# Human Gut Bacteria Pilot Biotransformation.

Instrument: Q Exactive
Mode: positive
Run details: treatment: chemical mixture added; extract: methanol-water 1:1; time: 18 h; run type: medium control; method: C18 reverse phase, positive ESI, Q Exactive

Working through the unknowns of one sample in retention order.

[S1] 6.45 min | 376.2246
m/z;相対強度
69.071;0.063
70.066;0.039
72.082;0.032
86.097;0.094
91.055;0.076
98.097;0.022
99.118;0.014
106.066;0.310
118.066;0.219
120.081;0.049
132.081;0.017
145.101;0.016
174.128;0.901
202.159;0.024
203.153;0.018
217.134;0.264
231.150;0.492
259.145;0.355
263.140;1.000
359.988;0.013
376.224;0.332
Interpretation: Ion formula probably C20H30N3O4+. Likely class: Carboxylic acids and derivatives.

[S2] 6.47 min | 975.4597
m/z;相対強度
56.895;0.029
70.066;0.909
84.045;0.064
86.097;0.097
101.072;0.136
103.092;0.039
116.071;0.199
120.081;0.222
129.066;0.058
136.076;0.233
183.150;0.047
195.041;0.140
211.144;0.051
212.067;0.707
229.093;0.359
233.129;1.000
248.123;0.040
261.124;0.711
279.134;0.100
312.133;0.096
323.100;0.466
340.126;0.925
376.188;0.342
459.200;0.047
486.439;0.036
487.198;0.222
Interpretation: Ion formula probably C47H63N10O13+. Likely class: Polypeptides.

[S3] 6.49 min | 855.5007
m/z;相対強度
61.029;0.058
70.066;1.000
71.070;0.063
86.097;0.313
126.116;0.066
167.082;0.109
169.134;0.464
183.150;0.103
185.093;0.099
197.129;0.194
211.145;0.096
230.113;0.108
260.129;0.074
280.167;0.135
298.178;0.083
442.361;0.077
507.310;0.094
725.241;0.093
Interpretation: Small ions: 169.134 C9H17N2O+, 167.082 C8H11N2O2+, 61.029 C2H5O2+. Formula: undetermined. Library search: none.

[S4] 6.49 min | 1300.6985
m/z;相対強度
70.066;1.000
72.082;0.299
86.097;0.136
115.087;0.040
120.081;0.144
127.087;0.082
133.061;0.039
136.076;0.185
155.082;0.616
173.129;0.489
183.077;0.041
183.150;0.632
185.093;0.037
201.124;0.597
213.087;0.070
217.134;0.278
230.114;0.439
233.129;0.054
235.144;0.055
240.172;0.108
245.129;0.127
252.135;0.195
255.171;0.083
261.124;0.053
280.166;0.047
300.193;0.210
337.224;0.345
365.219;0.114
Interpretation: Fragments: 183.150 C10H19N2O+, 155.082 C7H11N2O2+, 70.066 C4H8N+. Ion formula probably C64H94N13O16+.

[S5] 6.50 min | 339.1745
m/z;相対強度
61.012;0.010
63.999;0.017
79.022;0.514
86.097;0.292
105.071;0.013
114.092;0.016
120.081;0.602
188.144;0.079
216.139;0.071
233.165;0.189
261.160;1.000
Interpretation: Small ions: 120.081 C8H10N+, 86.097 C5H12N+. Formula: undetermined. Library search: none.

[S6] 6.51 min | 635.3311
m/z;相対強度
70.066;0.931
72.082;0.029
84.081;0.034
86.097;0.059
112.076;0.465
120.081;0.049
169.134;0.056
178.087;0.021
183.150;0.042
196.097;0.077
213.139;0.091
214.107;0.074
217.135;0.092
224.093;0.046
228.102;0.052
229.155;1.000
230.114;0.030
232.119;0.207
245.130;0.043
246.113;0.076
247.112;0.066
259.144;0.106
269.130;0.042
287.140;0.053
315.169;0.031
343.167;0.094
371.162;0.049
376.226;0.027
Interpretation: Main product ions: 229.155 C11H21N2O3+, 112.076 C6H10NO+, 70.066 C4H8N+. Ion C31H47N4O10+, likely [M+H]+ of C31H46N4O10; structure open.

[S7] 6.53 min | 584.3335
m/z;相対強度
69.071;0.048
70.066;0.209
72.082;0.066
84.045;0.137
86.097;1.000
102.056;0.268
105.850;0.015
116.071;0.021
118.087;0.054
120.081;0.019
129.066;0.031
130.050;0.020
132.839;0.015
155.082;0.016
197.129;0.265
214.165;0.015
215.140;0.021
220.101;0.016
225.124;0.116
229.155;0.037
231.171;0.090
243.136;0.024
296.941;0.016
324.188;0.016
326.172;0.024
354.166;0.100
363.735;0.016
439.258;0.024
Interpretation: Main product ions: 197.129 C10H17N2O2+, 102.056 C4H8NO2+, 86.097 C5H12N+. Ion C27H46N5O9+, likely [M+H]+ of C27H45N5O9; structure open.
Structure candidates for C27H45N5O9 [M+H]+, most likely first: 15% CCC(C)C(NC(=O)C1CCC(=O)N1)C(=O)NC(CCC(=O)O)C(=O)NC(C(=O)NC(C(=O)O)C(C)C)C(C)CC (in silico) | 85% none of these

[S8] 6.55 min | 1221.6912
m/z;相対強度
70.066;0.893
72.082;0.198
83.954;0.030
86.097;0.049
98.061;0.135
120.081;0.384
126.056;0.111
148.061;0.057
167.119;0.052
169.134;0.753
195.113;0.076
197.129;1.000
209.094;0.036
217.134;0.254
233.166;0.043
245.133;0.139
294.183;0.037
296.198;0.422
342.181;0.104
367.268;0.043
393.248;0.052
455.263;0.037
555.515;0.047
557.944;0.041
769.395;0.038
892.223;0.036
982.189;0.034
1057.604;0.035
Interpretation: Small ions: 169.134 C9H17N2O+, 120.081 C8H10N+, 72.082 C4H10N+. Formula: undetermined. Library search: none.

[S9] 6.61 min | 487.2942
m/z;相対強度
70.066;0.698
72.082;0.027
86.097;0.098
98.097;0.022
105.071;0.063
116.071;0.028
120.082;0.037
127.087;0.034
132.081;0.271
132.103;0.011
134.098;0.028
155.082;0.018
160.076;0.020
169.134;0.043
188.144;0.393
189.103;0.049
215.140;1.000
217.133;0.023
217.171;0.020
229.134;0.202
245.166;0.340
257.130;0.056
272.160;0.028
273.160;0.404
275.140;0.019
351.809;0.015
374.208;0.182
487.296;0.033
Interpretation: Peaks explained: 273.160 C16H21N2O2+, 245.166 C15H21N2O+, 215.140 C10H19N2O3+, 188.144 C13H18N+, 132.081 C9H10N+, 70.066 C4H8N+. Ion C26H39N4O5+, likely [M+H]+ of C26H38N4O5; structure open.

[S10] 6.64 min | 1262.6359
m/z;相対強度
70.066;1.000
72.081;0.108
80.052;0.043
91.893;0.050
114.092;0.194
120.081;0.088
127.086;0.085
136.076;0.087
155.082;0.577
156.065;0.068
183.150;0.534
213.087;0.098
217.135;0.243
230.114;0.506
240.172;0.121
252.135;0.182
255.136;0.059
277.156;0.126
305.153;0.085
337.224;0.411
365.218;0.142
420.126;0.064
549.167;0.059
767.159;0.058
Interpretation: Small ions: 155.082 C7H11N2O2+, 114.092 C6H12NO+, 72.081 C4H10N+. Formula: undetermined. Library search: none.

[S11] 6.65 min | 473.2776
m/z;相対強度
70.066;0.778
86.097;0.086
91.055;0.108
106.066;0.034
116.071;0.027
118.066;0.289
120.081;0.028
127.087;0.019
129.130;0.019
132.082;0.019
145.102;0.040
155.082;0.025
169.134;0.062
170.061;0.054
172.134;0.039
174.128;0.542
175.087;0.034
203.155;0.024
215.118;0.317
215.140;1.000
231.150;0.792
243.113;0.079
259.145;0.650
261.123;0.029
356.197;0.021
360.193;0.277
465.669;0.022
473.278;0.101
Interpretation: Main product ions: 259.145 C15H19N2O2+, 231.150 C14H19N2O+, 215.140 C10H19N2O3+, 70.066 C4H8N+. Ion formula probably C25H37N4O5+.

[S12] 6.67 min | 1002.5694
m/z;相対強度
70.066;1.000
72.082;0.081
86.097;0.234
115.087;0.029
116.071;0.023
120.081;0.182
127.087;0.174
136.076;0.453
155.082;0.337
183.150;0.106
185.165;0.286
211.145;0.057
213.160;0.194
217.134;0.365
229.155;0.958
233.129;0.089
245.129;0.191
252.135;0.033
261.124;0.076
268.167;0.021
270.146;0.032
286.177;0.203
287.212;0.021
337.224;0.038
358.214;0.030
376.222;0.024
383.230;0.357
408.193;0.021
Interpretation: Fragment formulas: 229.155 C11H21N2O3+, 217.134 C13H17N2O+, 136.076 C8H10NO+, 70.066 C4H8N+. Ion formula probably C52H76N9O11+.

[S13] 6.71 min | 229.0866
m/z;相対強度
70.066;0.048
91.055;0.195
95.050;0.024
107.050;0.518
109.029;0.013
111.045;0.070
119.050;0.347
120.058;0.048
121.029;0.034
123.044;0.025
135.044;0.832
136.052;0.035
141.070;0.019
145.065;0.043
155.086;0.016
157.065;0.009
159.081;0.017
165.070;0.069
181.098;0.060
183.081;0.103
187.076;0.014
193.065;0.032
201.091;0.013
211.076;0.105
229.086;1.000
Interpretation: Neutral losses: H2O to 211.076, CH2O2 to 183.081. Main product ions: 135.044 C8H7O2+, 119.050 C8H7O+, 107.050 C7H7O+, 91.055 C7H7+. [M+H]+ of C14H12O3, probably O=C1C=C(C=Cc2ccc(O)cc2)C=C(O)C1. Likely class: Stilbenes.
Structure candidates for C14H12O3 [M+H]+, most likely first: 75% O=C1C=C(C=Cc2ccc(O)cc2)C=C(O)C1 | 25% none of these

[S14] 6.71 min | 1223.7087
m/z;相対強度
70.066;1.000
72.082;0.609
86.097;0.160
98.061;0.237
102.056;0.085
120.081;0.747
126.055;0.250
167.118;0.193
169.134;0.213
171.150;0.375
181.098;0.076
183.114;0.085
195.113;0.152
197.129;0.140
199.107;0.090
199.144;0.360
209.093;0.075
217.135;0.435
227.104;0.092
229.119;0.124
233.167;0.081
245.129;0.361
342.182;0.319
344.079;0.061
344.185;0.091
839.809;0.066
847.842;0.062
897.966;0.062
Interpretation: Main product ions: 120.081 C8H10N+, 70.066 C4H8N+. Ion formula probably C60H95N12O15+.

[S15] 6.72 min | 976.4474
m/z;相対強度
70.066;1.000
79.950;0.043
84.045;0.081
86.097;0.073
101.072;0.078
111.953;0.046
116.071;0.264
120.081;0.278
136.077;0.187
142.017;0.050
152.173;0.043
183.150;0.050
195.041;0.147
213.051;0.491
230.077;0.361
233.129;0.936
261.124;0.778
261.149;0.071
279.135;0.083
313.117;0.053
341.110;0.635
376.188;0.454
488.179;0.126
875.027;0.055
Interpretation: Main product ions: 341.110 C13H17N4O7+, 261.124 C14H17N2O3+, 233.129 C13H17N2O2+, 230.077 C8H12N3O5+, 213.051 C8H9N2O5+, 70.066 C4H8N+. Ion formula probably C47H62N9O14+. Likely class: Polypeptides.

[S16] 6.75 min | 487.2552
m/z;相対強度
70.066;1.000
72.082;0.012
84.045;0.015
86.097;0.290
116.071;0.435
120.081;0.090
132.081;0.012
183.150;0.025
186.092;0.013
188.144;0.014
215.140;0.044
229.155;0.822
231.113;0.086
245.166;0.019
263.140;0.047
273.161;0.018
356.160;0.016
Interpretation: Main product ions: 231.113 C13H15N2O2+, 229.155 C11H21N2O3+, 120.081 C8H10N+, 116.071 C5H10NO2+, 86.097 C5H12N+, 70.066 C4H8N+. Ion formula probably C25H35N4O6+.
Structure candidates for C25H34N4O6 [M+H]+, most likely first: 14% CC(C)CC(NC(=O)C(Cc1ccccc1)NC(=O)C1CCC(=O)N1)C(=O)N1CCCC1C(=O)O (in silico) | 86% none of these

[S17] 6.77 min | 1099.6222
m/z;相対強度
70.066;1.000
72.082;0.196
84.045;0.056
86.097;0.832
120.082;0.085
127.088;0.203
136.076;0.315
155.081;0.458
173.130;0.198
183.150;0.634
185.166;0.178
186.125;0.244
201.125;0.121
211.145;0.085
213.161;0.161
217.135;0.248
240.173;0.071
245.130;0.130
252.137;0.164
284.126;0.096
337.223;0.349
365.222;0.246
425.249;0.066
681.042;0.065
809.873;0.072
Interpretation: Main product ions: 86.097 C5H12N+, 70.066 C4H8N+. Ion formula probably C57H83N10O12+.

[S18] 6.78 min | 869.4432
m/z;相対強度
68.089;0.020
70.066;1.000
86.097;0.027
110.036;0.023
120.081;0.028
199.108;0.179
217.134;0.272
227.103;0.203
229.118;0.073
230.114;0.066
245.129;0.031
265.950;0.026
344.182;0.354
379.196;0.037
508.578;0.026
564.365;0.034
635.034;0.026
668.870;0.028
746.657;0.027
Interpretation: Fragment formulas: 344.182 C15H26N3O6+, 229.118 C10H17N2O4+, 227.103 C10H15N2O4+, 217.134 C13H17N2O+, 199.108 C9H15N2O3+, 70.066 C4H8N+. Ion C42H61N8O12+, likely [M+H]+ of C42H60N8O12; structure open.

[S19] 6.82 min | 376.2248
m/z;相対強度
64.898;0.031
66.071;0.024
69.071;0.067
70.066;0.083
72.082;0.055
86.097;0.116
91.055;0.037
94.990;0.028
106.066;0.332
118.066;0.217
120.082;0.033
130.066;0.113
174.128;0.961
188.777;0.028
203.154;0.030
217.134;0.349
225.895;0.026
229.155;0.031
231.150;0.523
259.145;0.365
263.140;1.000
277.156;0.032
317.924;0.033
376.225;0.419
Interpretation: Peaks explained: 263.140 C14H19N2O3+, 259.145 C15H19N2O2+, 231.150 C14H19N2O+, 217.134 C13H17N2O+, 174.128 C12H16N+, 106.066 C7H8N+. Ion formula probably C20H30N3O4+. Likely class: Carboxylic acids and derivatives.
